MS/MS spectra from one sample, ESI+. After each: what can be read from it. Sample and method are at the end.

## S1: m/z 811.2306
[[111.0421]=9;[114.0584]=8;[119.0521]=9;[147.0445]=100 "C9H7O2+";[147.0790]=10;[148.0503]=12;[149.0486]=8;[165.0570]=8;[169.0482]=8 "C8H9O4+";[195.0298]=9 "C9H7O5+";[213.0953]=9 "C7H17O7+";[215.0647]=9;[231.1015]=8 "C14H15O3+";[257.0764]=11;[265.1174]=7;[293.1016]=68 "C15H17O6+";[294.1060]=10;[317.0619]=10]
Assignment: Best ion formula, uncertain: C36H43O21+. Estimated probability 0.66. Retention time: 5.1 min.

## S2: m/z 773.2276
[[127.0386]=3;[147.0433]=24 "C9H7O2+";[148.0456]=5;[193.0479]=8 "C10H9O4+";[230.0799]=4;[251.1032]=3;[257.0827]=3;[293.1037]=10 "C15H17O6+";[294.1034]=4;[317.0656]=100 "C16H13O7+";[318.0683]=27;[319.0774]=6;[441.2094]=3;[479.1443]=5;[514.2252]=3;[771.2041]=6;[771.2668]=3;[771.3129]=5]
Assignment: Best ion formula, uncertain: C37H41O18+. Estimated probability 0.62. Retention time: 5.3 min.

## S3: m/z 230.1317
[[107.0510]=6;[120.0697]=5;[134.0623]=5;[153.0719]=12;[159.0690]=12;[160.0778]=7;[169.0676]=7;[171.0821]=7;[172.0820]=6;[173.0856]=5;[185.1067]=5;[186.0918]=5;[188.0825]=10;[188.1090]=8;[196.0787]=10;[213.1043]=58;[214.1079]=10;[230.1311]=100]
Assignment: Precursor loses NH3 to 213.1043. Tentative formulas, best first: C10H20N3OS+ (48% of fragment height). Top candidate: [M+H]+ of C10H19N3OS. Under C10H20N3OS+: assigned ions: 213.1043 C10H17N2OS+, 188.1090 C9H18NOS+, 169.0676 C9H13OS+, 160.0778 C7H14NOS+, 134.0623 C5H12NOS+. Retention time: 4.5 min.

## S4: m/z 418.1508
[[95.0495]=31 "C6H7O+";[108.0441]=38 "C6H6NO+";[115.1055]=13;[126.0542]=19 "C6H8NO2+";[134.0956]=13 "C9H12N+";[147.0428]=100 "C9H7O2+";[149.0662]=17;[149.1077]=12;[160.0493]=15;[175.0942]=15;[180.1122]=12;[188.0722]=13;[227.1336]=12;[258.0982]=13 "C11H16NO6+";[286.1273]=13 "C13H20NO6+";[289.1567]=15;[304.1529]=14 "C17H22NO4+";[416.2136]=14]
Assignment: Best ion formula, uncertain: C21H24NO8+. Estimated probability 0.57. Retention time: 5.2 min.

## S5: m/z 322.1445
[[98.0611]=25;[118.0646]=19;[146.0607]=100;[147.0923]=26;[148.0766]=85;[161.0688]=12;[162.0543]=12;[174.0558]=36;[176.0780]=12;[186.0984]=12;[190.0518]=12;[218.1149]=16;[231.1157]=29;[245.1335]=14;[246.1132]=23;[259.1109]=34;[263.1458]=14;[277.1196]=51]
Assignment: Fragments with one fitting formula: 118.0646 C8H8N+, 98.0611 C5H8NO+. Tentative formulas, best first: C12H24N3O5S+ (95% of fragment height). Retention time: 4.5 min.

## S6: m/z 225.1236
[[80.0471]=10;[81.0584]=14;[82.0638]=16;[91.0532]=6 "C7H7+";[94.0637]=16;[106.0664]=8;[108.0466]=19;[108.0826]=11;[119.0850]=6 "C9H11+";[120.0786]=6;[121.0880]=25 "C8H11N+•";[136.1114]=100 "C9H14N+";[137.0658]=8;[137.1156]=13;[151.1187]=6;[182.1197]=33;[183.1252]=9;[208.0965]=19 "C11H14NO3+"]
Assignment: Best ion formula, uncertain: C11H17N2O3+. This spectrum alone may not be enough to confirm it. Estimated probability 0.61. Retention time: 5.2 min.

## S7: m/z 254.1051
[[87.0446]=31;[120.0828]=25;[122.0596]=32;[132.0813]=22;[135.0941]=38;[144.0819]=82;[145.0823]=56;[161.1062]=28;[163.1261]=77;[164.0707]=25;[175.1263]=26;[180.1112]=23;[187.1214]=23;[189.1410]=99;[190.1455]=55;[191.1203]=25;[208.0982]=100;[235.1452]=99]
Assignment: Precursor loses CH2O2 to 208.0982. Fragments with one fitting formula: 144.0819 C10H10N+, 132.0813 C9H10N+, 87.0446 C4H7O2+. Retention time: 4.6 min.

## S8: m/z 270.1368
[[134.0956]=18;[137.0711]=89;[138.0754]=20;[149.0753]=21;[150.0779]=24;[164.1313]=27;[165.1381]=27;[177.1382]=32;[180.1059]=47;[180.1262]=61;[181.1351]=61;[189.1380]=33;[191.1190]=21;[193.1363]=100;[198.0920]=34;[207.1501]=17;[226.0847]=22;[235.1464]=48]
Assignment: Fragments with one fitting formula: 165.1381 C10H17N2+. Retention time: 4.8 min.

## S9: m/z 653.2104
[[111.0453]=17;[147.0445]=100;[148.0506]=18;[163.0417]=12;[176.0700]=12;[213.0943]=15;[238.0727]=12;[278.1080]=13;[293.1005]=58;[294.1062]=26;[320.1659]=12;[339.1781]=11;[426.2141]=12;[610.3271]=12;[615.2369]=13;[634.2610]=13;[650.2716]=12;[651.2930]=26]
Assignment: Best ion formula, uncertain: C30H37O16+. Retention time: 5.2 min.

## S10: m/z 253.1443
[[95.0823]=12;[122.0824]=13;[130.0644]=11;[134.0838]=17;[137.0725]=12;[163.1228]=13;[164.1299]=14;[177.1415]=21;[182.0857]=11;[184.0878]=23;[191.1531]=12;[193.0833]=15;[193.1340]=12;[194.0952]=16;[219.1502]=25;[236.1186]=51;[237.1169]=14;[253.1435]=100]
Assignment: Precursor loses NH3 to 236.1186. Retention time: 5.4 min.

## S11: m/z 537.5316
[[107.9624]=7;[127.0390]=4;[151.1469]=4 "C11H19+";[172.0446]=5;[178.8942]=6;[200.1194]=5;[203.0531]=5;[248.1934]=5;[254.2728]=10;[281.2950]=15 "C18H37N2+";[282.2801]=100 "C18H36NO+";[283.2809]=9;[299.3037]=23 "C18H39N2O+";[300.3043]=5;[310.3086]=5 "C20H40NO+";[501.5271]=5;[535.3339]=9;[537.5358]=5 "precursor"]
Assignment: [M+H]+ of C34H68N2O2; a weak lead is N-[2-(hexadecanoylamino)ethyl]hexadecanamide, CCCCCCCCCCCCCCCC(=O)NCCNC(=O)CCCCCCCCCCCCCCC or something close to it. Likely class: Fatty Acyls. Estimated probability 0.63. Retention time: 12.7 min.
Chance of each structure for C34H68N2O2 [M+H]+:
  N-[2-(hexadecanoylamino)ethyl]hexadecanamide, CCCCCCCCCCCCCCCC(=O)NCCNC(=O)CCCCCCCCCCCCCCC, p=63%
  not listed, p=37%

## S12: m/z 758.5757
[[86.0976]=13 "C5H12N+";[162.0867]=10;[164.0877]=6;[184.0724]=100 "C5H15NO4P+";[185.0819]=9 "C9H13O4+";[204.0910]=9;[207.9667]=11;[217.0387]=7;[230.1522]=8 "C15H20NO+";[358.8109]=7;[363.0985]=7;[371.1541]=6;[410.7655]=6;[449.0900]=7;[573.4931]=6;[647.6127]=8;[756.4404]=6;[758.5739]=13 "precursor"]
Assignment: Lipid PC 34:2 (C42H80NO8P, [M+H]+); chains and positions are not fixed. This scan alone may not settle the call. Estimated probability 0.92. Retention time: 11.7 min.

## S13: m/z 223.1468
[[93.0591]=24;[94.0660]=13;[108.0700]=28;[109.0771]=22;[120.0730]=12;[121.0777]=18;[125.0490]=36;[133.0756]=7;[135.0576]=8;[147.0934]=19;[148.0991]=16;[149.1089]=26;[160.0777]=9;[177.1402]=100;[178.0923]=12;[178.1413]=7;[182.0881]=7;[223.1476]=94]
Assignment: Precursor loses CH2O2 to 177.1402. Fragments with one fitting formula: 109.0771 C6H9N2+, 94.0660 C6H8N+. Retention time: 4.6 min.

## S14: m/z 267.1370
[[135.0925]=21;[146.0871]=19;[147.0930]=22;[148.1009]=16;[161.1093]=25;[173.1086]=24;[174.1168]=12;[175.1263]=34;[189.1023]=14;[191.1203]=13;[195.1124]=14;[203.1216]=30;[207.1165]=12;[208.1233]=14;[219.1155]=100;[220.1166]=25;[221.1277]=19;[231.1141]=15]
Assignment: Precursor loses C2H4O2 to 207.1165, CH2O2 + H2O to 203.1216. Retention time: 4.5 min.

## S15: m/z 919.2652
[[147.0478]=3;[293.1052]=2;[294.1138]=2;[303.0535]=100 "C8H15O12+";[304.0576]=19;[317.0641]=6 "C16H13O7+";[465.1099]=16;[466.1125]=5;[467.1141]=2;[579.2228]=2;[755.2647]=2;[757.2034]=13 "C29H41O23+";[758.2106]=7;[759.2139]=2;[898.9189]=2;[915.3606]=2;[916.3860]=2;[919.2557]=7]
Assignment: Likely formula C39H50O25 ([M+H]+, ion C39H51O25+). Likely class: Flavonoids. Estimated probability 0.74. Retention time: 4.8 min.
Chance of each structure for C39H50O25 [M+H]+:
  CC1OC(OCC2OC(OC3C(Oc4c(-c5ccc(O)c(O)c5)oc5cc(OC6OC(C)C(O)C(O)C6O)cc(O)c5c4=O)OC(CO)C(O)C3O)C(O)C(O)C2O)C(O)C(O)C1O, p=10%
  CC1OC(OCC2OC(Oc3c(-c4ccc(O)c(O)c4)oc4cc(OC5OC(CO)C(O)C(O)C5O)cc(O)c4c3=O)C(OC3OC(C)C(O)C(O)C3O)C(O)C2O)C(O)C(O)C1O, p=7%
  Quercetin 3-(glucosyl-(1->4)-rhamnoside) 7-rutinoside, CC1OC(OCC2OC(Oc3cc(O)c4c(=O)c(OC5OC(C)C(OC6OC(CO)C(O)C(O)C6O)C(O)C5O)c(-c5ccc(O)c(O)c5)oc4c3)C(O)C(O)C2O)C(O)C(O)C1O, p=7%
  CC1OC(OCC2OC(Oc3c(-c4ccc(O)c(O)c4)oc4cc(O)c(O)cc4c3=O)C(OC3OC(C)C(O)C(OC4OC(CO)C(O)C(O)C4O)C3O)C(O)C2O)C(O)C(O)C1O, p=5%
  not listed, p=71%

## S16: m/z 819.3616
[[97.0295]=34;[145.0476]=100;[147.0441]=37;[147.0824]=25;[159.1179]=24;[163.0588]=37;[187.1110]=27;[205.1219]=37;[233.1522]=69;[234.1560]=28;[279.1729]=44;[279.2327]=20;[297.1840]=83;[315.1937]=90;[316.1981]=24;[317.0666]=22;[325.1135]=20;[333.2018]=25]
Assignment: Fragments with one fitting formula: 159.1179 C12H15+, 97.0295 C5H5O2+. Retention time: 5.7 min.

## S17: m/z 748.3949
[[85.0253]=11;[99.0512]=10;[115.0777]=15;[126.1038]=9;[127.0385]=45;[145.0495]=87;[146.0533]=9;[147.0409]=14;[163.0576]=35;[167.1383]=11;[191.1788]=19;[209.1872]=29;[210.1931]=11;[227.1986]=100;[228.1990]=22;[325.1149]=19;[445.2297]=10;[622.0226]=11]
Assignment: Best ion formula, uncertain: C32H62NO18+. Another ion of the same compound would help confirm this. Retention time: 6.2 min.

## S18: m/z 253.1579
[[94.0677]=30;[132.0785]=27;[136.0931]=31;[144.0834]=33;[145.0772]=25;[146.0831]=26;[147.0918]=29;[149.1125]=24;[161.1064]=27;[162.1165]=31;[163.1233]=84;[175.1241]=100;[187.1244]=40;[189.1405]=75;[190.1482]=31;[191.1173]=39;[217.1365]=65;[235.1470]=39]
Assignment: Precursor loses H2O to 235.1470, 2 H2O to 217.1365, CH2O2 + H2O to 189.1405. Tentative formulas, best first: C11H26O4P+ (53% of fragment height). Retention time: 4.6 min.

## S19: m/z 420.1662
[[91.0545]=8 "C7H7+";[95.0485]=9 "C6H7O+";[96.0507]=7;[109.0417]=7;[110.0627]=13;[111.0443]=21 "C6H7O2+";[119.0490]=13 "C8H7O+";[119.0716]=7;[147.0441]=100 "C9H7O2+";[148.0453]=14;[151.0416]=8;[180.1007]=7 "C10H14NO2+";[182.0312]=7;[207.1115]=7;[213.0887]=6;[222.0879]=8;[231.1028]=7 "C14H15O3+";[293.0974]=10]
Assignment: Best ion formula, uncertain: C21H26NO8+. This scan alone may not settle the call. Estimated probability 0.69. Retention time: 5.1 min.

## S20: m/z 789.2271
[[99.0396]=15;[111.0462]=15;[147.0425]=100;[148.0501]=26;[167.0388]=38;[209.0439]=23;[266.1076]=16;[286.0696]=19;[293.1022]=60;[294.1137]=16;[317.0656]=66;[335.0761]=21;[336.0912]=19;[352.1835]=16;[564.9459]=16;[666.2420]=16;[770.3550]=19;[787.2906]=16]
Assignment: Ion formula C37H41O19+; adduct and structure open. This scan alone may not settle the call. Retention time: 5.0 min.

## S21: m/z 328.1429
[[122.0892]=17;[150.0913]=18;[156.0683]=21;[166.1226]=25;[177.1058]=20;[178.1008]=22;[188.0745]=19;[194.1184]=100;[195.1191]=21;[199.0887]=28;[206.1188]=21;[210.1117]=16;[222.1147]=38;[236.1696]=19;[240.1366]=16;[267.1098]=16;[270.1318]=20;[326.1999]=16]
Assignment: No confident match or formula. Retention time: 4.8 min.

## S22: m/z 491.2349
[[98.8753]=9;[119.0454]=9 "C3H7N2O3+";[137.0617]=7;[147.0429]=66 "C9H7O2+";[148.0477]=13;[163.1227]=8 "C10H15N2+";[165.0542]=6 "C9H9O3+";[177.0564]=7;[179.1197]=9;[181.1335]=28 "C10H17N2O+";[181.1683]=8;[199.1434]=100 "C10H19N2O2+";[200.1447]=20;[222.0800]=6;[234.1028]=7;[260.1143]=6 "C11H18NO6+";[293.0970]=8 "C10H17N2O8+";[489.2447]=6]
Assignment: Best ion formula, uncertain: C25H35N2O8+. Estimated probability 0.53. Retention time: 5.2 min.

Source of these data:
Source: Solanum tuberosum
Mass spectrometer: maXis Impact
Method: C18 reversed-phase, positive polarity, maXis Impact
Treatment: Chips
Flesh color: Purple
Strain: All Blue
Material: potato tuber
Study: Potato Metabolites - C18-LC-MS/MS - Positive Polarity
Tags: Potato metabolites
